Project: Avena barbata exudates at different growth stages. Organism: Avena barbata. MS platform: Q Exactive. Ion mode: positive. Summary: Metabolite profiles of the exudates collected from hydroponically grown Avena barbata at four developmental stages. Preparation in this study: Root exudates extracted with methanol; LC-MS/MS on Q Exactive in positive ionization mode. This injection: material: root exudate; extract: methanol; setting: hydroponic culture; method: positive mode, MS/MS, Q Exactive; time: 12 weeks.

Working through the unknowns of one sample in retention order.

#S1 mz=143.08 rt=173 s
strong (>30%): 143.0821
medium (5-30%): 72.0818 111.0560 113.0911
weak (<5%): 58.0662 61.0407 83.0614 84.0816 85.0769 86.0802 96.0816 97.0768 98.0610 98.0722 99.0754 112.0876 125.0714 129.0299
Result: Small ions: 125.0714 C6H9N2O+.

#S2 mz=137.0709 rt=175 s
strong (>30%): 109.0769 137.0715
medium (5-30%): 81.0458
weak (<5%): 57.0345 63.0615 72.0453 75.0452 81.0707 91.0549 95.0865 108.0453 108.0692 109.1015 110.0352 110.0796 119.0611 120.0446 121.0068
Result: Small ions: 109.0769 C6H9N2+.

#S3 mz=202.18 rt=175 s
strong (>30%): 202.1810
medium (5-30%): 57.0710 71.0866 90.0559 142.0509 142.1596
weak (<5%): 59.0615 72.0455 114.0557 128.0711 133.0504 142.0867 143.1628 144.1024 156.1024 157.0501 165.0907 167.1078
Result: Small ions: 142.1596 C9H20N+, 90.0559 C3H8NO2+.

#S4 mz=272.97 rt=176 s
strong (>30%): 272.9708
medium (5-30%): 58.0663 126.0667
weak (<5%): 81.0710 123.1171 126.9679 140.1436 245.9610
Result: Unassigned.

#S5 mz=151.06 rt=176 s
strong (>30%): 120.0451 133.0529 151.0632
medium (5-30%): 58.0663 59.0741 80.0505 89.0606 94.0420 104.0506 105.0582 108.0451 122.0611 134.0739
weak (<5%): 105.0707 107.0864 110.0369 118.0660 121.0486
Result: Small ions: 89.0606 C4H9O2+. Often a marker: 89.0606 (polyethylene glycol unit); isomers are possible.

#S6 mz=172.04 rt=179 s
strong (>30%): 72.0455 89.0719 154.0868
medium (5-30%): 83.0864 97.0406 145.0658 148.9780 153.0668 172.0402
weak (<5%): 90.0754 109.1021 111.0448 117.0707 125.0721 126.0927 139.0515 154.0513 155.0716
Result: Small ions: 97.0406 C4H5N2O+.

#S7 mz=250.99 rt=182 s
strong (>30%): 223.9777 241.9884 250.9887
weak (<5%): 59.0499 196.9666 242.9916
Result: Reads as inorganic or metal-containing ion.

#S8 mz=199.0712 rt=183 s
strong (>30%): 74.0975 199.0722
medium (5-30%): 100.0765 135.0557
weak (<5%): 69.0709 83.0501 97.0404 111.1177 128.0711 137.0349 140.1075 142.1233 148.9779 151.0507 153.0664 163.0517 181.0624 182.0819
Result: Small ions: 153.0664 C7H9N2O2+, 100.0765 C5H10NO+, 83.0501 C5H7O+.

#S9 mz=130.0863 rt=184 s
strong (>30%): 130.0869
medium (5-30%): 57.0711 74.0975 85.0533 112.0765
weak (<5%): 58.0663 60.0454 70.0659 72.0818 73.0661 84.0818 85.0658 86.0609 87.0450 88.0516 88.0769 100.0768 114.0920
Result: Small ions: 114.0920 C6H12NO+, 112.0765 C6H10NO+, 100.0768 C5H10NO+, 87.0450 C4H7O2+, 86.0609 C4H8NO+, 85.0658 C5H9O+, 84.0818 C5H10N+, 70.0659 C4H8N+.

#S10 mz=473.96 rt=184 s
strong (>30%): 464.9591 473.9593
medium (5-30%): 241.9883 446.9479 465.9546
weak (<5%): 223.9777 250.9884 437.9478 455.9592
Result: Reads as inorganic or metal-containing ion.

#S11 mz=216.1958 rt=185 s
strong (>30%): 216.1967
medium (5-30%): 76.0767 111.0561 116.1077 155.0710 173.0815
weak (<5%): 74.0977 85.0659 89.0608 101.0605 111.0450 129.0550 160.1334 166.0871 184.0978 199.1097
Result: Small ions: 116.1077 C6H14NO+.

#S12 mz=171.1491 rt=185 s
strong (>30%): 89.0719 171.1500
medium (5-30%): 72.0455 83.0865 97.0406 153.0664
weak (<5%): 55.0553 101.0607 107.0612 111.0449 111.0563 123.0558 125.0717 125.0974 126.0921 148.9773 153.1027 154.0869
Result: Small ions: 89.0719 C3H9N2O+, 83.0865 C6H11+.

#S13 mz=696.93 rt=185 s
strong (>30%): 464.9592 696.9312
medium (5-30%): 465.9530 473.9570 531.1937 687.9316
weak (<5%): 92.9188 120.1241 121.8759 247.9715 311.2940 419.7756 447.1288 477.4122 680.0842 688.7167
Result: Reads as inorganic or metal-containing ion.

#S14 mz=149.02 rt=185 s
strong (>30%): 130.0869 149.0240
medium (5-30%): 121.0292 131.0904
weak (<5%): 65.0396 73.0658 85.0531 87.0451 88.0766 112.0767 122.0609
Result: Unknown.

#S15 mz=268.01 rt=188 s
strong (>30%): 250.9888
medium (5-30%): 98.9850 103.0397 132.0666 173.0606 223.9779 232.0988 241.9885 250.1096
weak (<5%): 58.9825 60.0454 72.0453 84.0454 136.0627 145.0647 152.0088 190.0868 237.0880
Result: Reads as inorganic or metal-containing ion. This scan alone may not settle the call.
